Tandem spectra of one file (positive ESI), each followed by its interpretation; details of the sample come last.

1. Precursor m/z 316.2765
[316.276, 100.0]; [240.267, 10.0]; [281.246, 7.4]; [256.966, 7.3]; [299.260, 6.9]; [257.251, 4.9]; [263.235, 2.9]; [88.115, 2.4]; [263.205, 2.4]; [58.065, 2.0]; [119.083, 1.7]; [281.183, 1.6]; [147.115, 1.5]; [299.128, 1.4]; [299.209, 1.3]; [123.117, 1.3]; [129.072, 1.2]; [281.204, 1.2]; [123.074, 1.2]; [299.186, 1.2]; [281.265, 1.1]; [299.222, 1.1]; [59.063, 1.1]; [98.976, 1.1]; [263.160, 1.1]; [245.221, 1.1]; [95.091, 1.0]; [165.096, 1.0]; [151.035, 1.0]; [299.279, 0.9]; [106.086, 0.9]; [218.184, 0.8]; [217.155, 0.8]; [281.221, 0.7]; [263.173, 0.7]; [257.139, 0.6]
Small ions: 106.086 C4H12NO2+, 58.065 C3H8N+. RT 90 s.

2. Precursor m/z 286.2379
[240.232, 100.0] <C15H30NO+ (CH2O2 lost)>; [286.239, 62.8] <C16H32NO3+ (precursor)>; [251.196, 18.8]; [269.210, 16.6] <C16H29O3+ (NH3 lost)>; [269.246, 14.3]; [268.266, 11.9]; [268.298, 6.0]; [72.046, 4.8]; [251.226, 4.6]; [59.063, 4.6]; [215.183, 3.8]
Ion formula probably C16H32NO3+. This spectrum alone may not be enough to confirm it. Estimated probability 0.66. RT 92 s.
Chance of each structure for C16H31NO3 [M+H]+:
  CCCCCCCCCCCN1CC(O)CC1C(=O)O, p=27%
  5-oxo-5-(undecylamino)pentanoic acid, CCCCCCCCCCCNC(=O)CCCC(=O)O, p=3%
  14-(dimethylamino)-14-oxotetradecanoic acid, CN(C)C(=O)CCCCCCCCCCCCC(=O)O, p=3%
  something else, p=67%

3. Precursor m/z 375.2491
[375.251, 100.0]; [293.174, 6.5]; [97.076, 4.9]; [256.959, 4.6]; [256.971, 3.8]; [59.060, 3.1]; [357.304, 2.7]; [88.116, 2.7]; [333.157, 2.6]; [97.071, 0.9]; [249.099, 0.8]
Ion formula probably C21H36NaO4+. Another ion of the same compound would help confirm this. RT 101 s.

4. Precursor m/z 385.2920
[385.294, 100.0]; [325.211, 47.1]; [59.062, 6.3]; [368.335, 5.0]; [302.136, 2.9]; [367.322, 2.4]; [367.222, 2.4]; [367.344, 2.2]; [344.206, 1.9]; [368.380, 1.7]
Ion formula probably C20H42NaO5+. Another ion of the same compound would help confirm this. RT 116 s.

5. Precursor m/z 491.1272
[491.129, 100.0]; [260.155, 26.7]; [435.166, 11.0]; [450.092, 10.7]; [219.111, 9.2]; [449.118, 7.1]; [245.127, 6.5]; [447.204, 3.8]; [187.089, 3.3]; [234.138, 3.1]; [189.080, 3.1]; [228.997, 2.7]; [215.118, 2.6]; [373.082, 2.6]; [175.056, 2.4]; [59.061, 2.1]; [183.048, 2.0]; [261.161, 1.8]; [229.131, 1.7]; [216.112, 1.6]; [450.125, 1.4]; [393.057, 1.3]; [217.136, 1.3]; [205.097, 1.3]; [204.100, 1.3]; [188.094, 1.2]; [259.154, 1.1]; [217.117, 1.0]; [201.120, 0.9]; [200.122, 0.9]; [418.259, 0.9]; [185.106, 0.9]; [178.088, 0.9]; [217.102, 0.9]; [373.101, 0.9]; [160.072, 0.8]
Mass differences fit C2H2O to 449.118. Small ions: 59.061 C2H7N2+. RT 117 s.

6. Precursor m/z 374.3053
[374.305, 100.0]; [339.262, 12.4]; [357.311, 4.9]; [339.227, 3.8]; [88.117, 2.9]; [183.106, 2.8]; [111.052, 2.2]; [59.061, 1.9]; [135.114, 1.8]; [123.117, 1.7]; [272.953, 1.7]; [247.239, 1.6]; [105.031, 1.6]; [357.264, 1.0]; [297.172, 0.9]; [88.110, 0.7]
Ion formula probably C22H41NNaO2+. Another ion of the same compound would help confirm this. RT 144 s.

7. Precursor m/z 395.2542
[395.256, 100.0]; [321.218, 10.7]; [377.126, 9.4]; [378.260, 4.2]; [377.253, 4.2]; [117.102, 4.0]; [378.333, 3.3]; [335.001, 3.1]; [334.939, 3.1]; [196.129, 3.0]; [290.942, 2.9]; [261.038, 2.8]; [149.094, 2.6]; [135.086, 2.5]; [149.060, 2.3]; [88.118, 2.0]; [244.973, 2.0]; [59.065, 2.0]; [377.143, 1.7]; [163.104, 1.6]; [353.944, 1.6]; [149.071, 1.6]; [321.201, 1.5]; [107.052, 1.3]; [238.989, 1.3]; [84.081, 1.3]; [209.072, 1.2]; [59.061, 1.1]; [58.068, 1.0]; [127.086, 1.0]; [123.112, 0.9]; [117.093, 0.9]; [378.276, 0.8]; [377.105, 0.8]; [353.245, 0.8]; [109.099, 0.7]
Small ions: 117.102 C5H13N2O+, 84.081 C5H10N+, 59.061 C2H7N2+. RT 170 s.

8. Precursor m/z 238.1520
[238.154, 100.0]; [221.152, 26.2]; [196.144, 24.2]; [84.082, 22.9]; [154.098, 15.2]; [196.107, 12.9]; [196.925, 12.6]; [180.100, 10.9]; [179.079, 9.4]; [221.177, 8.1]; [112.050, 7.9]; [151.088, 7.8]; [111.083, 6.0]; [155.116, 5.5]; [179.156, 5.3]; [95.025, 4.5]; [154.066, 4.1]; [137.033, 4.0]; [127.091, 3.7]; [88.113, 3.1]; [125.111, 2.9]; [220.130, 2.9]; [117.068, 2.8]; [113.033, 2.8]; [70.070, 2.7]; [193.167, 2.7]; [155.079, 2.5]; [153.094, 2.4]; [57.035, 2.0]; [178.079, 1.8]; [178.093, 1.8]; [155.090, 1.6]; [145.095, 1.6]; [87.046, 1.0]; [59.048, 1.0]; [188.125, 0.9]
Mass differences fit C3H9N to 179.079. Small ions: 88.113 C5H14N+. RT 190 s.

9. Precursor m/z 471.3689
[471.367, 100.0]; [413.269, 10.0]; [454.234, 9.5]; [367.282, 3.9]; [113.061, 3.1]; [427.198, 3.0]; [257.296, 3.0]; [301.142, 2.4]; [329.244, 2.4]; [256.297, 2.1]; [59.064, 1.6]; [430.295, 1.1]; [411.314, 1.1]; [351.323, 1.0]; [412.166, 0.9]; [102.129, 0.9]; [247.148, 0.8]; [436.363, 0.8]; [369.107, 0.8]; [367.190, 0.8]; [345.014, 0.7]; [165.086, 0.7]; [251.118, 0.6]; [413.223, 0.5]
Small ions: 113.061 C6H9O2+, 102.129 C6H16N+. RT 191 s.

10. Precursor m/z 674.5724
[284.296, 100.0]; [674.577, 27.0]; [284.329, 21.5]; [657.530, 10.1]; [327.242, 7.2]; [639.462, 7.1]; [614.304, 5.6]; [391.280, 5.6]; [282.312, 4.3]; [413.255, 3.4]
Ranked ion formulas (unconfirmed): C42H76NO5+ (score 0.30, explains 48%). RT 229 s.

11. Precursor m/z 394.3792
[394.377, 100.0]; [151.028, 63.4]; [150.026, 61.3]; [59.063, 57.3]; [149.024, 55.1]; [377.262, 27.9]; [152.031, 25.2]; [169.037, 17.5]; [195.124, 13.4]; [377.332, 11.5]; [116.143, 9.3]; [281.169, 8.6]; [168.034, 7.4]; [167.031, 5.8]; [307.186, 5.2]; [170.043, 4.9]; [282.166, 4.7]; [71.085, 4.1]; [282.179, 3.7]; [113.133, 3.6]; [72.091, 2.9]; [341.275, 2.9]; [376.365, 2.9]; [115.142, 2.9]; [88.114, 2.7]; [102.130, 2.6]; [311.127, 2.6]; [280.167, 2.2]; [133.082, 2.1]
Small ions: 116.143 C7H18N+, 113.133 C8H17+, 71.085 C5H11+. RT 234 s.

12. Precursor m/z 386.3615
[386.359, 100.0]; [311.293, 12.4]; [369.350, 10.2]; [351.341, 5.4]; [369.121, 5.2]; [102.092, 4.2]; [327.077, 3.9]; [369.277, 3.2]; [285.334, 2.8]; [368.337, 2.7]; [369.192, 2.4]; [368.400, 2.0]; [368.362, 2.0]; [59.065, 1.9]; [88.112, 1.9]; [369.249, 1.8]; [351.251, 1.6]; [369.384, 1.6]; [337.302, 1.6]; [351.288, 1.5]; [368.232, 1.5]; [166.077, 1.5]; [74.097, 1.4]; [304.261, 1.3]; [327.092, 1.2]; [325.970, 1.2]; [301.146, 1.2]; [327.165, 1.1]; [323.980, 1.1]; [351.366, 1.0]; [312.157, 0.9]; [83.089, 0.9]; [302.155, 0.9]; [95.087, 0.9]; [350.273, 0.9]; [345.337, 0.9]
Small ions: 102.092 C5H12NO+, 95.087 C7H11+, 88.112 C5H14N+, 74.097 C4H12N+. RT 266 s.

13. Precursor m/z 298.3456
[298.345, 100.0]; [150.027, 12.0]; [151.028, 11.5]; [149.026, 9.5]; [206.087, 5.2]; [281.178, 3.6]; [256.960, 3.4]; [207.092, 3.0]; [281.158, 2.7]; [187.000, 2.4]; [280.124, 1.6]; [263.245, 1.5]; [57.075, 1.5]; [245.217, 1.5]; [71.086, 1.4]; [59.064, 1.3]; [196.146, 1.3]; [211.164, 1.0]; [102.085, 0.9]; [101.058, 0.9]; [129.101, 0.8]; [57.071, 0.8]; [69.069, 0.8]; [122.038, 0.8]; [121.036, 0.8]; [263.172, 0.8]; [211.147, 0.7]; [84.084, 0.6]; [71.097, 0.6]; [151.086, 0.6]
Small ions: 71.086 C5H11+, 57.071 C4H9+. RT 290 s.

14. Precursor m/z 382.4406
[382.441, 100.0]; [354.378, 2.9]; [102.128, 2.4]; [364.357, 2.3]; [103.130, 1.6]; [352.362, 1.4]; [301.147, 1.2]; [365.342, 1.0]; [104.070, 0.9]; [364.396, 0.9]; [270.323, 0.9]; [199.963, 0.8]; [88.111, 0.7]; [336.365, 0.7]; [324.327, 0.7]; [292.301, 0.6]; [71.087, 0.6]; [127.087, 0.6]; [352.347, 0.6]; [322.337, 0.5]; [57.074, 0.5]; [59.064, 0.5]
Small ions: 104.070 C4H10NO2+, 102.128 C6H16N+, 88.111 C5H14N+. RT 305 s.

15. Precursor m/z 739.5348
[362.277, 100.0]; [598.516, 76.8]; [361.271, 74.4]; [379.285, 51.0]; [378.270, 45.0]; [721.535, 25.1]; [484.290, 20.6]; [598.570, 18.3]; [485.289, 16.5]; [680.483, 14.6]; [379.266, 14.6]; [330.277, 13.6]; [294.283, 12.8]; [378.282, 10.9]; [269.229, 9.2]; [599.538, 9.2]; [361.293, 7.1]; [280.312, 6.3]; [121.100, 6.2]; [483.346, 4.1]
Mass differences fit C2H8NO4P to 598.516. Small ions: 121.100 C9H13+. RT 423 s.

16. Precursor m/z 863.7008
[863.696, 100.0] <C49H97N2NaO6P+ (precursor)>; [804.623, 17.4] <C46H88NNaO6P+ (C3H9N lost)>; [680.634, 10.8]; [860.962, 0.8]; [678.629, 0.7]
Tentatively the lipid SM 44:2;O2 (C49H97N2O6P, [M+Na]+). Estimated probability 0.62. RT 495 s.

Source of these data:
Organism: Mus musculus
Sample: material: dorsal root ganglia; strain: C57BL/6; time: 24 weeks of age; treatment: high-fat diet plus streptozotocin
Project: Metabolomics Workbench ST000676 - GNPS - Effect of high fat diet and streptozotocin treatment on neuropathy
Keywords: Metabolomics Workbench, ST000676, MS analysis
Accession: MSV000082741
